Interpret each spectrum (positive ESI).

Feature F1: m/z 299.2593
# BIG PEAKS (50-100%)
95.087 [C7H11+]; 109.103 [C8H13+]; 81.071 [C6H9+]; 133.102 [C10H13+]
# MID-SIZE PEAKS (15-50%)
147.117 [C11H15+]; 121.102 [C9H13+]; 135.117 [C10H15+]; 83.087 [C6H11+]; 119.086 [C9H11+]; 93.071 [C7H9+]; 107.087 [C8H11+]; 149.133 [C11H17+]; 69.072 [C5H9+]; 97.102 [C7H13+]; 79.056 [C6H7+]; 123.118 [C9H15+]; 97.067 [C6H9O+]; 105.071 [C8H9+]; 161.133 [C12H17+]; 163.149 [C12H19+]; 67.056 [C5H7+]; 175.150
# SMALL PEAKS (0-15%)
137.097 [C9H13O+]; 189.165; 137.134 [C10H17+]; 263.238 [C18H31O+ (2 H2O lost)]; 94.075; 125.096 [C8H13O+]
Identity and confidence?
A weak lead: FA 18:1;O, C18H34O3, [M+H]+. Eluted at 7.0 min.

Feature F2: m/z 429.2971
# BIG PEAKS (50-100%)
429.299 [C25H42NaO4+ (precursor)]
# SMALL PEAKS (0-15%)
149.098 [C10H13O+]; 371.292 [C23H40NaO2+ (C2H2O2 lost)]; 273.221; 201.165
Best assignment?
Likely Methyl Deoxycholate, COC(=O)CCC(C)C1CCC2C3CCC4CC(O)CCC4(C)C3CC(O)C12C or a close isomer (C25H42O4, [M+Na]+). Likely class: Steroids and steroid derivatives. This ion alone may not settle the call. Eluted at 7.3 min.

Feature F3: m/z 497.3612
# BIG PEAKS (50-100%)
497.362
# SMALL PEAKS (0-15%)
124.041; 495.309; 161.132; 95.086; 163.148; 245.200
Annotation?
Best ion formula, uncertain: C30H50NaO4+. This scan alone may not settle the call. Eluted at 6.8 min.

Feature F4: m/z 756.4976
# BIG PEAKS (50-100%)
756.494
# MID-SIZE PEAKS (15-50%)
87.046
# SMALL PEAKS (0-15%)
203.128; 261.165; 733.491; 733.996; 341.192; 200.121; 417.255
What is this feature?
Low-mass fragments fit 87.046 C4H7O2+. Formula candidates: C44H71NO7P+, score 0.09. Eluted at 10.0 min.

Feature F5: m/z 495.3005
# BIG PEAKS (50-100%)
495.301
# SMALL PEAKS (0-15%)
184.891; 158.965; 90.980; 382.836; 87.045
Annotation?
Best ion formula, uncertain: C33H39N2O2+. This scan alone may not settle the call. Eluted at 9.5 min.

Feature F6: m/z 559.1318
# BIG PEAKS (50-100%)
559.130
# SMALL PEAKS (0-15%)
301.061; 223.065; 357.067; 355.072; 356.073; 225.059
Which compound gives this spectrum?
Likely siloxane background ion. This scan alone may not settle the call. Eluted at 8.7 min.

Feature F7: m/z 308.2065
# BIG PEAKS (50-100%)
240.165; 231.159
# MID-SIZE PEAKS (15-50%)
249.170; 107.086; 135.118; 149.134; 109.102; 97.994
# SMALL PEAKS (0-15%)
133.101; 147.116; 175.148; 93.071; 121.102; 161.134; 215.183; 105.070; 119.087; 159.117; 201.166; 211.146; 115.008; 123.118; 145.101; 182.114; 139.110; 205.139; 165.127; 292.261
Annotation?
Low-mass fragments fit 149.134 C11H17+, 93.071 C7H9+. Eluted at 7.6 min.

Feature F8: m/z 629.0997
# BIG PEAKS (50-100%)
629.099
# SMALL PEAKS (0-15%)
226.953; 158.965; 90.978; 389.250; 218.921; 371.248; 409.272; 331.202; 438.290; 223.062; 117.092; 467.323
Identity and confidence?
Likely inorganic or metal-containing ion. Eluted at 11.0 min.

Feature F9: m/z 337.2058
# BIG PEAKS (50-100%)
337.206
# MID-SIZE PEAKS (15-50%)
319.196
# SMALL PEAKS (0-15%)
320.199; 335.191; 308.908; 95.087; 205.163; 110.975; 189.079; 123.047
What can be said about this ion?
Losses from the precursor: H2O to 319.196. Formula candidates: C19H29O5+, score 0.53; C16H33O5S+, score 0.08. Top candidate: [M+H]+ of C19H28O5. If C19H29O5+: fragments: 319.196 C19H27O4+, 189.079 C8H13O5+, 123.047 C7H7O2+, 95.087 C7H11+. Eluted at 7.1 min.

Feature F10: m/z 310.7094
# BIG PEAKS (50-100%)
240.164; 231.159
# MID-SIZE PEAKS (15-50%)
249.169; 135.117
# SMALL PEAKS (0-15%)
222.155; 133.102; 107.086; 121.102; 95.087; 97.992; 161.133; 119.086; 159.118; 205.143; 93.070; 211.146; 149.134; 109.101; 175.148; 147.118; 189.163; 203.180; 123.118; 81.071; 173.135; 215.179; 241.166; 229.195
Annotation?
Low-mass fragments fit 95.087 C7H11+, 81.071 C6H9+. Eluted at 7.6 min.

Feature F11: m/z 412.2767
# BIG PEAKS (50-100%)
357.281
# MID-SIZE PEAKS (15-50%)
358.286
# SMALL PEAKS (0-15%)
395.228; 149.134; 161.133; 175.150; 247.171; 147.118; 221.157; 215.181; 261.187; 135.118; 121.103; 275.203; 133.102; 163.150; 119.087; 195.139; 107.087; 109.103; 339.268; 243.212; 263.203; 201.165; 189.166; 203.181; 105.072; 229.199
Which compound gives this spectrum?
Low-mass fragments fit 149.134 C11H17+, 121.103 C9H13+, 109.103 C8H13+, 107.087 C8H11+. Eluted at 6.4 min.

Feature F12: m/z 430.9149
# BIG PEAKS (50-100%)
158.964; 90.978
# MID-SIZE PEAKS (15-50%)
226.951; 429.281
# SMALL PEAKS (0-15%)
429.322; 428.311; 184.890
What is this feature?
Likely salt cluster ion: C6H6O12Na7+. Eluted at 11.1 min.

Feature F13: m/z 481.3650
# BIG PEAKS (50-100%)
481.366 [C30H50NaO3+ (precursor)]
# MID-SIZE PEAKS (15-50%)
423.368; 221.189; 203.180; 95.085; 163.148; 149.134 [C11H17+]; 215.180; 175.149; 161.132; 441.374; 165.093 [C10H13O2+]; 177.164; 109.102 [C8H13+]; 189.166 [C14H21+]; 207.176 [C14H23O+]; 121.103 [C9H13+]
# SMALL PEAKS (0-15%)
201.166 [C15H21+]; 147.117; 247.205; 233.191; 123.117; 191.178; 287.233 [C18H32NaO+]; 159.117; 217.195; 216.181; 229.195
Annotation?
Ion C30H50NaO3+, likely [M+Na]+ of C30H50O3; structure open. Eluted at 7.7 min.

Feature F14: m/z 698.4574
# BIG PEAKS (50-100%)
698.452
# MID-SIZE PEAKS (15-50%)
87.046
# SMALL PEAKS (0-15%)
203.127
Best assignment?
Likely siloxane background ion. This scan alone may not settle the call. Eluted at 9.7 min.

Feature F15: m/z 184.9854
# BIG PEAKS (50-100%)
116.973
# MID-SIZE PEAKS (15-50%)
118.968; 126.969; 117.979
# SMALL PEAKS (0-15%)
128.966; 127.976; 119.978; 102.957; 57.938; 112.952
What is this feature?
Likely inorganic or metal-containing ion. Eluted at 11.0 min.

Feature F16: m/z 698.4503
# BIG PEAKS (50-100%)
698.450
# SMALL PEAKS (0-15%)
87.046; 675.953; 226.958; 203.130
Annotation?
Likely siloxane background ion. This scan alone may not settle the call. Eluted at 9.7 min.

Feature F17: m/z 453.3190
# BIG PEAKS (50-100%)
453.319 [C24H46NaO6+ (precursor)]
# MID-SIZE PEAKS (15-50%)
115.038
# SMALL PEAKS (0-15%)
355.213 [C17H32NaO6+ (C7H14 lost)]; 337.215; 95.086 [C7H11+]; 163.149 [C12H19+]; 119.088 [C9H11+]; 361.274
What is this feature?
Ion C24H46NaO6+, likely [M+Na]+ of C24H46O6; structure open. Eluted at 7.2 min.

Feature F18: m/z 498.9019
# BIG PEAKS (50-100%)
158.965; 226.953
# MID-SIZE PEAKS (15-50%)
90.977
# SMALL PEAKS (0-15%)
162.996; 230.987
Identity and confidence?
Likely inorganic or metal-containing ion. Eluted at 11.4 min.

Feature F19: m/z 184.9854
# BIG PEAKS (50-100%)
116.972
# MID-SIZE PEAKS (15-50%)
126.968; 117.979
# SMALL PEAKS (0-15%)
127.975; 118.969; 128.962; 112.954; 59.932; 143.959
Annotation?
Likely inorganic or metal-containing ion. Eluted at 10.5 min.

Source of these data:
Sample origin: Mus musculus
MS platform: maXis
Preparation in this study: C18 reversed-phase UHPLC, Bruker maXis Impact QTOF, positive polarity LC-MS/MS.
Run details: method: C18 reversed-phase UHPLC, positive mode, maXis Impact
Project: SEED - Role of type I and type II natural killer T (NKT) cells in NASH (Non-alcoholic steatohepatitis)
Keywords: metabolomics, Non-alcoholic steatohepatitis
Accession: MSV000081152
